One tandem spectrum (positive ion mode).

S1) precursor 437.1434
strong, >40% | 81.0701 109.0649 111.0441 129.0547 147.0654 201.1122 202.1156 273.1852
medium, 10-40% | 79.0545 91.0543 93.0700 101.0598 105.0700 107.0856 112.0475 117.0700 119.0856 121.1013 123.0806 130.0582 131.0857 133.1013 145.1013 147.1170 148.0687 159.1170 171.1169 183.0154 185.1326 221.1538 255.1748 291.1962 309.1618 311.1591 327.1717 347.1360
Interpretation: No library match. No confident formula. By mass alone: 171.1169 C13H15+, 159.1170 C12H15+, 147.1170 C11H15+, 147.0654 C6H11O4+, 145.1013 C11H13+, 133.1013 C10H13+, 131.0857 C10H11+, 123.0806 C8H11O+, 121.1013 C9H13+, 119.0856 C9H11+, 117.0700 C9H9+, 111.0441 C6H7O2+, 109.0649 C7H9O+, 107.0856 C8H11+, 105.0700 C8H9+, 101.0598 C5H9O2+, 93.0700 C7H9+, 91.0543 C7H7+, 81.0701 C6H9+, 79.0545 C6H7+. Observed at 8.9 min.

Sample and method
Source given for the study: environmental samples
Mass spectrometer: Q Exactive
Study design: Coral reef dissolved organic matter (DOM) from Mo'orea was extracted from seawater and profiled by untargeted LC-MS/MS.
Material: seawater DOM (PPL extract)
Setting: coral reef, Mo'orea
Method: Q Exactive LC-MS/MS, PPL extract
Study: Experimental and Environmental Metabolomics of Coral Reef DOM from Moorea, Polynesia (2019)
